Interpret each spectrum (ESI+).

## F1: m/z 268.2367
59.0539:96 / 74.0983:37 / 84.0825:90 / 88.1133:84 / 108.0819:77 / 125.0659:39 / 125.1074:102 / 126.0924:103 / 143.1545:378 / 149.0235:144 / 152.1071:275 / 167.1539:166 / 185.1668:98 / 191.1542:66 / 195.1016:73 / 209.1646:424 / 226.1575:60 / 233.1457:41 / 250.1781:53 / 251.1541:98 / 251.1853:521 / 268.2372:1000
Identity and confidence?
Low-mass fragments fit 167.1539 C10H19N2+, 143.1545 C8H19N2+, 125.1074 C7H13N2+. No formula scored well. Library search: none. Retention time: 17.6 min.

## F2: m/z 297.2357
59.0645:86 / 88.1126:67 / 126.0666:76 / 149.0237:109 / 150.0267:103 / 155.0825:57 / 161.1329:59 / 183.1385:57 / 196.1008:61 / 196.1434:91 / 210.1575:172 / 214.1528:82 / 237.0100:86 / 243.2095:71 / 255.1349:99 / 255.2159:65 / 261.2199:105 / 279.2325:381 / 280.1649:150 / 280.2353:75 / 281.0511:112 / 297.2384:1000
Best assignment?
Low-mass fragments fit 88.1126 C5H14N+. No formula scored well. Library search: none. Retention time: 17.5 min.

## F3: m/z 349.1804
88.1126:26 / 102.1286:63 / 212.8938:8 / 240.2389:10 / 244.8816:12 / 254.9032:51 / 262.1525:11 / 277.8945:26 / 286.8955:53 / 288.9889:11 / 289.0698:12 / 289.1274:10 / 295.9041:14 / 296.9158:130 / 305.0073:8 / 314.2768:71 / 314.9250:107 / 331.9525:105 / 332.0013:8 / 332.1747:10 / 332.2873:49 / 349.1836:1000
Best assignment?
Low-mass fragments fit 102.1286 C6H16N+, 88.1126 C5H14N+. No formula scored well. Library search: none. Retention time: 17.3 min.

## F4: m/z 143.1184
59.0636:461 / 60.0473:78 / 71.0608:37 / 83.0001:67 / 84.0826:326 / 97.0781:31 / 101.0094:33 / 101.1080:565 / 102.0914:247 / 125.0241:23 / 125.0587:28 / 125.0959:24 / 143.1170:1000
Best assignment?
The ion is C7H15N2O+. Retention time: 18.5 min.

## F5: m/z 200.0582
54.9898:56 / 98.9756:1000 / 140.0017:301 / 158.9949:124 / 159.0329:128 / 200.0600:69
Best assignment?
Reads as calcium adduct ion (CaC7H14NO3+). Estimated probability 0.58. Retention time: 17.9 min.

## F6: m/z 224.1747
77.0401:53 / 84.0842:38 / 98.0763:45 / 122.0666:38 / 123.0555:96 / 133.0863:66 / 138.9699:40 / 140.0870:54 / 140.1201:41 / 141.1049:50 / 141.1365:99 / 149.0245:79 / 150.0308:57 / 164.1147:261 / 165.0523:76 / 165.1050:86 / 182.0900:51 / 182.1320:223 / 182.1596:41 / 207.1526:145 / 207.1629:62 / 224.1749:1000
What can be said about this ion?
No formula scored well. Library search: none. Retention time: 18.2 min.

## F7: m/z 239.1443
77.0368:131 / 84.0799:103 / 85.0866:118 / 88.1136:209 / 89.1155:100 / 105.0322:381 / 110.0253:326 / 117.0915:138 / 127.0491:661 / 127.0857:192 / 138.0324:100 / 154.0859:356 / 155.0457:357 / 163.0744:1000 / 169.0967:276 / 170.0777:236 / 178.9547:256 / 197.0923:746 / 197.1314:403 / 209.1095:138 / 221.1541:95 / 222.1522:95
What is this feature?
Low-mass fragments fit 117.0915 C6H13O2+. No formula scored well. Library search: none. Retention time: 17.9 min.

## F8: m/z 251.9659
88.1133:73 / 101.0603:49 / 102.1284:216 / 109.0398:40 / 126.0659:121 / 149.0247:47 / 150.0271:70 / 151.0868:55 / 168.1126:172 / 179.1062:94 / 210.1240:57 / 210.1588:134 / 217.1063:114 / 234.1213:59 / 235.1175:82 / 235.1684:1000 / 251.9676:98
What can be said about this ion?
No formula scored well. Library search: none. Retention time: 17.0 min.

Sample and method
Species: Homo sapiens
Strain: GSC 8-11
Genotype: ACADM knockdown (shACADM4)
Material: cultured cells
Data set: Metabolomics Workbench ST000819 - GNPS - Looking for changes in lipid levels with knock out of ACADM (shACADM) (part II)
